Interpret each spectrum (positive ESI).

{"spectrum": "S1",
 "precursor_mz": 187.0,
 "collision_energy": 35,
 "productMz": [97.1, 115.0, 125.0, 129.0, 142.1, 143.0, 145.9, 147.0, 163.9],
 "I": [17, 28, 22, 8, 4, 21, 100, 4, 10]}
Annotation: Likely inorganic or metal-containing ion. A better scan would help confirm this. Retention 1367 s.

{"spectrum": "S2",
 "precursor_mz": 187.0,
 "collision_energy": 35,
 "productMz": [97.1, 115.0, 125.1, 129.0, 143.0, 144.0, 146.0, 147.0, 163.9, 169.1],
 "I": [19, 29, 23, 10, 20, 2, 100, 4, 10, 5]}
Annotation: Likely inorganic or metal-containing ion. A better scan would help confirm this. Retention 1383 s.

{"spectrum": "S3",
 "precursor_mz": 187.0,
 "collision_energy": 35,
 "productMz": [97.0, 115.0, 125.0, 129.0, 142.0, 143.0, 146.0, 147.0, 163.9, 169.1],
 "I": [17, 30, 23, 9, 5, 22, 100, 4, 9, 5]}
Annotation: Likely inorganic or metal-containing ion. A better scan would help confirm this. Retention 1377 s.

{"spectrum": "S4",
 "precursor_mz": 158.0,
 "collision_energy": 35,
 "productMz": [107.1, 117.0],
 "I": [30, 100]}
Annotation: Likely inorganic or metal-containing ion. A better scan would help confirm this. Retention 1388 s.

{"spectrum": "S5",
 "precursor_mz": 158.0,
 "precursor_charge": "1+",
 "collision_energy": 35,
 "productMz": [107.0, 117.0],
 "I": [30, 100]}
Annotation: Likely inorganic or metal-containing ion. A better scan would help confirm this. Retention 1370 s.

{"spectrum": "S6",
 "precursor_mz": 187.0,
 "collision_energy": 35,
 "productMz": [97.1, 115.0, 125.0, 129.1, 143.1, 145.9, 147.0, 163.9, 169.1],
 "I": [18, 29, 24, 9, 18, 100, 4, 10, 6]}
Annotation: Likely inorganic or metal-containing ion. A better scan would help confirm this. Retention 1380 s.

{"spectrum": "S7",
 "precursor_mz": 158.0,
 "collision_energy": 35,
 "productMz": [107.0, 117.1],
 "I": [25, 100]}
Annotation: Likely inorganic or metal-containing ion. A better scan would help confirm this. Retention 1373 s.

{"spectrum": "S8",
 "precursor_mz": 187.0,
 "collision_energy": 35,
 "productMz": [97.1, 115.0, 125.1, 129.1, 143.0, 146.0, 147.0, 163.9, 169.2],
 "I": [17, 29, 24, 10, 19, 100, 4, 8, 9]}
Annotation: Likely inorganic or metal-containing ion. A better scan would help confirm this. Retention 1396 s.

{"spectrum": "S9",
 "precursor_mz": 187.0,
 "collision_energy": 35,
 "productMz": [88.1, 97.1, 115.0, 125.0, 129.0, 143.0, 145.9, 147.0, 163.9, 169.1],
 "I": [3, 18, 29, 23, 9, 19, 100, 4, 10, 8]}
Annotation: Likely inorganic or metal-containing ion. A better scan would help confirm this. Retention 1398 s.

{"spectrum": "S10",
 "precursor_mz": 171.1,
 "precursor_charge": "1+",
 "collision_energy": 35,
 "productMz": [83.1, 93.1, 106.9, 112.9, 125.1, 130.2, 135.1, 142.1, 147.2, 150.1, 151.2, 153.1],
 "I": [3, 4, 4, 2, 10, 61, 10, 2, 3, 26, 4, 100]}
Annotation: Tentative composition C9H19N2O+. A better scan would help confirm this. Retention 1410 s.

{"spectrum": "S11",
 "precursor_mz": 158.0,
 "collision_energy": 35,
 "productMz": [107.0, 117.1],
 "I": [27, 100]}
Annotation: Likely inorganic or metal-containing ion. A better scan would help confirm this. Retention 1386 s.

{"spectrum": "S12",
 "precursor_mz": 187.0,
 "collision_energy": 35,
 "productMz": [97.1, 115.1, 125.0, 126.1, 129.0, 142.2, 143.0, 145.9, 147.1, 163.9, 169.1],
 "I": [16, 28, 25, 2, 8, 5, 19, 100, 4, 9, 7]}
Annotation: Likely inorganic or metal-containing ion. A better scan would help confirm this. Retention 1372 s.

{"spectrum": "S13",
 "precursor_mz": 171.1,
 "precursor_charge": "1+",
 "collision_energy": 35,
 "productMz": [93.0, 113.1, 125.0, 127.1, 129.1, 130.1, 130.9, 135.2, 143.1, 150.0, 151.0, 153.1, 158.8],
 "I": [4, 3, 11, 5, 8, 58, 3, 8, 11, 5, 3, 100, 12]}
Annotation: Tentative composition C9H19N2O+. A better scan would help confirm this. Retention 1402 s.

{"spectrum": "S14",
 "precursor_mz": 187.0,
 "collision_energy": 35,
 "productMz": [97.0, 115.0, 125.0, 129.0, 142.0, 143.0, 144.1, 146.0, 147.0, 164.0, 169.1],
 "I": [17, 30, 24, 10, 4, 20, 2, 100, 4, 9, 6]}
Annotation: Likely inorganic or metal-containing ion. A better scan would help confirm this. Retention 1375 s.

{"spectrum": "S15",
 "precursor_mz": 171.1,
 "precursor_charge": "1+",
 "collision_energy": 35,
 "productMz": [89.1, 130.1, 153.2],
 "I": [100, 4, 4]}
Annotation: Tentative composition C9H19N2O+. A better scan would help confirm this. Retention 1405 s.

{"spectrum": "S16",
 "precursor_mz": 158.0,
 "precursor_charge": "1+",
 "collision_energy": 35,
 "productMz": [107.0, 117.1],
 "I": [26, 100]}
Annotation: Likely inorganic or metal-containing ion. A better scan would help confirm this. Retention 1367 s.

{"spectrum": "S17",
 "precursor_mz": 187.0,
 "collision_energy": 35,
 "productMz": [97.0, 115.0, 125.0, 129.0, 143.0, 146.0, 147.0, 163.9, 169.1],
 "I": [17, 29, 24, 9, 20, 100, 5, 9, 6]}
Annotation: Likely inorganic or metal-containing ion. A better scan would help confirm this. Retention 1409 s.

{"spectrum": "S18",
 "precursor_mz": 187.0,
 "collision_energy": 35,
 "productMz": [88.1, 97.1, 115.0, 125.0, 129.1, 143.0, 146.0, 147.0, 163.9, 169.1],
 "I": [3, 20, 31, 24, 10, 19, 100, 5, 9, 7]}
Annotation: Likely inorganic or metal-containing ion. A better scan would help confirm this. Retention 1393 s.

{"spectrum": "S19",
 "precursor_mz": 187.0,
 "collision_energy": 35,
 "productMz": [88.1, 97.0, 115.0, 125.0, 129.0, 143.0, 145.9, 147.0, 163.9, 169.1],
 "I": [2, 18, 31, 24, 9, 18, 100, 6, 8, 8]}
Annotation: Likely inorganic or metal-containing ion. A better scan would help confirm this. Retention 1401 s.

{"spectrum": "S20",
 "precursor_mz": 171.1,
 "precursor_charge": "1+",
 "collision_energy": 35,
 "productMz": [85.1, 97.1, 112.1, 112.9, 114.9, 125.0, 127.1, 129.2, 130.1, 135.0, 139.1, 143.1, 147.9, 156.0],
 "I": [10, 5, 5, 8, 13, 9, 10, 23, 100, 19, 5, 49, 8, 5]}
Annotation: Tentative composition C9H19N2O+. A better scan would help confirm this. Retention 1399 s.

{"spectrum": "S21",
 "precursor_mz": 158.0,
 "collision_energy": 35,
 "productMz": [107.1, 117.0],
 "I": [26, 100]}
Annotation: Likely inorganic or metal-containing ion. A better scan would help confirm this. Retention 1375 s.

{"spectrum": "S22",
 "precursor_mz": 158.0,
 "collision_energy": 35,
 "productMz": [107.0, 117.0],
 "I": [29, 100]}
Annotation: Likely inorganic or metal-containing ion. A better scan would help confirm this. Retention 1381 s.

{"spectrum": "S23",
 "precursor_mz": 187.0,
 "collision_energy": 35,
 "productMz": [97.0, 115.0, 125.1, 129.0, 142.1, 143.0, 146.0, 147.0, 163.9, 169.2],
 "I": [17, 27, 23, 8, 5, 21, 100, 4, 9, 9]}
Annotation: Likely inorganic or metal-containing ion. A better scan would help confirm this. Retention 1370 s.

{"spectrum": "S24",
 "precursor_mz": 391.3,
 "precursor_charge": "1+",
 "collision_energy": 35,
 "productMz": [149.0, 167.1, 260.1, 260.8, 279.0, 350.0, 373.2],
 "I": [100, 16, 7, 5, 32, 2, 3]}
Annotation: Tentative composition C24H39O4+. Retention 1410 s.

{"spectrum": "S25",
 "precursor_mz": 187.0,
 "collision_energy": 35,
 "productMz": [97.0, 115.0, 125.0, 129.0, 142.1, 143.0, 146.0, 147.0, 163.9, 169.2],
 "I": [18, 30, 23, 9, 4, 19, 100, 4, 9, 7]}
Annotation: Likely inorganic or metal-containing ion. A better scan would help confirm this. Retention 1403 s.

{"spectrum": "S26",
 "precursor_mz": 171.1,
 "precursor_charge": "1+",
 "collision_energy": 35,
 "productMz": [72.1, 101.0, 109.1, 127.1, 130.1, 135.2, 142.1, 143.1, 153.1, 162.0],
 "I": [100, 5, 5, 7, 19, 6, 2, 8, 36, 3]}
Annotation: Tentative composition C9H19N2O+. A better scan would help confirm this. Retention 1397 s.

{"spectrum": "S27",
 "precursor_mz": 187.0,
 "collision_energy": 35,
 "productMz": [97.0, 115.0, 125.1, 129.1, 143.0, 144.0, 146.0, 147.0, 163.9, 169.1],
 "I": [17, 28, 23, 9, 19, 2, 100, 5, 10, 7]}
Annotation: Likely inorganic or metal-containing ion. A better scan would help confirm this. Retention 1364 s.

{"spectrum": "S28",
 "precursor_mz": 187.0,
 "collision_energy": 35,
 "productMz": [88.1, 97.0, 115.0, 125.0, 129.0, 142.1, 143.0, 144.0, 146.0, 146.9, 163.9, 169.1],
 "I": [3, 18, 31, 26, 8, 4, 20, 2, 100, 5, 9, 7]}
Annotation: Likely inorganic or metal-containing ion. A better scan would help confirm this. Retention 1406 s.

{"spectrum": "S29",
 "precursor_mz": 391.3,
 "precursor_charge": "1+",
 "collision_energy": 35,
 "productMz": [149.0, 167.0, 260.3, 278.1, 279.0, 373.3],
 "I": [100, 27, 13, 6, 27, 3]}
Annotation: Tentative composition C24H39O4+. Retention 1405 s.

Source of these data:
Acquired on: LTQ-Orbitrap XL (Thermo Fisher Scientific)
Run details: blank injection
Project: Physcomitrella patens metabolite analysis using stable isotopes
